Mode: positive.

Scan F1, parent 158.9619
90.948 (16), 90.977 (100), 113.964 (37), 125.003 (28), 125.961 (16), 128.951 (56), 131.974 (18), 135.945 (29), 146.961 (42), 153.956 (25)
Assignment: Likely inorganic or metal-containing ion. It comes off at 0.3 min.

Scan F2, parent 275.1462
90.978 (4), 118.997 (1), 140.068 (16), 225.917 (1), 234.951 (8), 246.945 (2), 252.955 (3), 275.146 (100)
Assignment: Likely inorganic or metal-containing ion. This scan alone may not settle the call. It comes off at 0.3 min.

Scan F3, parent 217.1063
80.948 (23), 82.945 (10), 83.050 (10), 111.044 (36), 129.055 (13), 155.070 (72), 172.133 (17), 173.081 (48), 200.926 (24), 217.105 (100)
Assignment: Formula: undetermined. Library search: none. It comes off at 0.3 min.

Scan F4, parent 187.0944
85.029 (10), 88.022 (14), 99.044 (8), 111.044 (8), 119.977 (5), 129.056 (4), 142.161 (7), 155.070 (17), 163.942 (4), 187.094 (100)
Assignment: Likely inorganic or metal-containing ion. This scan alone may not settle the call. It comes off at 0.3 min.

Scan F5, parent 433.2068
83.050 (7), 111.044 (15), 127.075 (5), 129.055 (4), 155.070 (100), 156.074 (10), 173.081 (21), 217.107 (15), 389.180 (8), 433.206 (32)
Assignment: Tentatively 1,4,7,14,17,20-hexaoxacyclohexacosane-8,13,21,26-tetrone, O=C1CCCCC(=O)OCCOCCOC(=O)CCCCC(=O)OCCOCCO1 (C20H32O10, [M+H]+). Likely class: Carboxylic acids and derivatives. It comes off at 0.3 min.
Peak formulas, by exact mass: 83.050 = C5H7O+; 111.044 = C6H7O2+; 127.075 = C7H11O2+; 129.055 = C6H9O3+; 155.070 = C8H11O3+; 173.081 = C8H13O4+; 217.107 = C10H17O5+; 389.180 = C18H29O9+ (loss of C2H4O); 433.206 = C20H33O10+ (precursor)
Candidates for C20H32O10 [M+H]+, with the chance of each: 1,4,7,14,17,20-hexaoxacyclohexacosane-8,13,21,26-tetrone, O=C1CCCCC(=O)OCCOCCOC(=O)CCCCC(=O)OCCOCCO1, p=67%; none of these, p=33%

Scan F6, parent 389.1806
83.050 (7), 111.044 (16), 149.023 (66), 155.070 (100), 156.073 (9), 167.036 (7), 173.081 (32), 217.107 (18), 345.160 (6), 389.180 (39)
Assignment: Tentatively 1,4,7,14,17-pentaoxacyclotricosane-8,13,18,23-tetrone, O=C1CCCCC(=O)OCCOC(=O)CCCCC(=O)OCCOCCO1 (C18H28O9, [M+H]+). It comes off at 0.3 min.
Peak formulas, by exact mass: 83.050 = C5H7O+; 111.044 = C6H7O2+; 149.023 = C8H5O3+; 155.070 = C8H11O3+; 173.081 = C8H13O4+; 217.107 = C10H17O5+ (loss of C8H12O4); 389.180 = C18H29O9+ (precursor)
Candidates for C18H28O9 [M+H]+, with the chance of each: 1,4,7,14,17-pentaoxacyclotricosane-8,13,18,23-tetrone, O=C1CCCCC(=O)OCCOC(=O)CCCCC(=O)OCCOCCO1, p=65%; none of these, p=35%

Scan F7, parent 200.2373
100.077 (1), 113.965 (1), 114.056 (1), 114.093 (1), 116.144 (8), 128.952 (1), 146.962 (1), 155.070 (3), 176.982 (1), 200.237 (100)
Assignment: Ion formula probably C13H30N+. It comes off at 0.4 min.

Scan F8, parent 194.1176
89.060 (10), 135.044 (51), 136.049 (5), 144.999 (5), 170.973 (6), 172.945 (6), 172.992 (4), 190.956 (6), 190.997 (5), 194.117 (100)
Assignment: Ion formula probably C11H16NO2+. This scan alone may not settle the call. It comes off at 0.4 min.
Peak formulas, by exact mass: 135.044 = C8H7O2+ (loss of C3H9N); 194.117 = C11H16NO2+ (precursor)

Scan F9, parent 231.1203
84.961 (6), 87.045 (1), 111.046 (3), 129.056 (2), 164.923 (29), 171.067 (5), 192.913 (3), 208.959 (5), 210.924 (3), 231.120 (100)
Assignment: Ion formula probably C9H20NaO5+. This scan alone may not settle the call. It comes off at 0.4 min.

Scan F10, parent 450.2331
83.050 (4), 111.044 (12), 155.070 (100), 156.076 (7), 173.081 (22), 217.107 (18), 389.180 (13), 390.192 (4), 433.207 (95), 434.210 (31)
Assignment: Likely 1,4,7,14,17,20-hexaoxacyclohexacosane-8,13,21,26-tetrone, O=C1CCCCC(=O)OCCOCCOC(=O)CCCCC(=O)OCCOCCO1 (C20H32O10, [M+NH4]+). Likely class: Carboxylic acids and derivatives. It comes off at 0.4 min.
Peak formulas, by exact mass: 83.050 = C5H7O+; 111.044 = C6H7O2+; 155.070 = C8H11O3+; 173.081 = C8H13O4+; 217.107 = C10H17O5+; 389.180 = C18H29O9+ (loss of C2H7NO); 433.207 = C20H33O10+ (loss of NH3)
Candidates for C20H32O10 [M+NH4]+, with the chance of each: 1,4,7,14,17,20-hexaoxacyclohexacosane-8,13,21,26-tetrone, O=C1CCCCC(=O)OCCOCCOC(=O)CCCCC(=O)OCCOCCO1, p=74%; none of these, p=26%

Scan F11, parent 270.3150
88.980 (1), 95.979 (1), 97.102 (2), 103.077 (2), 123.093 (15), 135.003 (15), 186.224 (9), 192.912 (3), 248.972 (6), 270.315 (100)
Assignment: Ion formula probably C18H40N+. This scan alone may not settle the call. It comes off at 0.4 min.

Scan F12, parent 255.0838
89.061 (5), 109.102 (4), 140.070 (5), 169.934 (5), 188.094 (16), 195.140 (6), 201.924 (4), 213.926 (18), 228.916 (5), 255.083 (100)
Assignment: Ion formula probably C10H16NaO6+. This ion alone may not settle the call. It comes off at 0.4 min.

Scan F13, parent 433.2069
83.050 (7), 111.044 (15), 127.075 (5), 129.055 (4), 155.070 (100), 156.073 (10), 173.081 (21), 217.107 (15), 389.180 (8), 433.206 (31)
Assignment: Tentatively 1,4,7,14,17,20-hexaoxacyclohexacosane-8,13,21,26-tetrone, O=C1CCCCC(=O)OCCOCCOC(=O)CCCCC(=O)OCCOCCO1 (C20H32O10, [M+H]+). Likely class: Carboxylic acids and derivatives. It comes off at 0.4 min.
Peak formulas, by exact mass: 83.050 = C5H7O+; 111.044 = C6H7O2+; 127.075 = C7H11O2+; 129.055 = C6H9O3+; 155.070 = C8H11O3+; 173.081 = C8H13O4+; 217.107 = C10H17O5+; 389.180 = C18H29O9+ (loss of C2H4O); 433.206 = C20H33O10+ (precursor)
Candidates for C20H32O10 [M+H]+, with the chance of each: 1,4,7,14,17,20-hexaoxacyclohexacosane-8,13,21,26-tetrone, O=C1CCCCC(=O)OCCOCCOC(=O)CCCCC(=O)OCCOCCO1, p=67%; none of these, p=33%

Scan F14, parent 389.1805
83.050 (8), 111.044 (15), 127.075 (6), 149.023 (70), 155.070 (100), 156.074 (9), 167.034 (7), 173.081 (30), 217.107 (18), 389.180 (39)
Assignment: Tentatively 1,4,7,14,17-pentaoxacyclotricosane-8,13,18,23-tetrone, O=C1CCCCC(=O)OCCOC(=O)CCCCC(=O)OCCOCCO1 (C18H28O9, [M+H]+). It comes off at 0.4 min.
Peak formulas, by exact mass: 83.050 = C5H7O+; 111.044 = C6H7O2+; 127.075 = C7H11O2+; 149.023 = C8H5O3+; 155.070 = C8H11O3+; 167.034 = C8H7O4+; 173.081 = C8H13O4+; 217.107 = C10H17O5+ (loss of C8H12O4); 389.180 = C18H29O9+ (precursor)
Candidates for C18H28O9 [M+H]+, with the chance of each: 1,4,7,14,17-pentaoxacyclotricosane-8,13,18,23-tetrone, O=C1CCCCC(=O)OCCOC(=O)CCCCC(=O)OCCOCCO1, p=65%; none of these, p=35%

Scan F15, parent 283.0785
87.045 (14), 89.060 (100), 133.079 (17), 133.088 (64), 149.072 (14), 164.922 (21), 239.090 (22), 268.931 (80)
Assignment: Neutral losses: CO2 to 239.090. Low-mass fragments fit 89.060 C4H9O2+, 87.045 C4H7O2+. Possible markers: 89.060 (polyethylene glycol unit). Formula: undetermined. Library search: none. It comes off at 0.4 min.

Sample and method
Instrument: Q Exactive
Study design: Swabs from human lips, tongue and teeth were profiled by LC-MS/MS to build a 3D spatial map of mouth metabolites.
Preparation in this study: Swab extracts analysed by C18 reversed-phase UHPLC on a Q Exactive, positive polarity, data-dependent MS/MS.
Run details: method: C18 RP-UHPLC, Q Exactive, positive mode; run type: standard
Data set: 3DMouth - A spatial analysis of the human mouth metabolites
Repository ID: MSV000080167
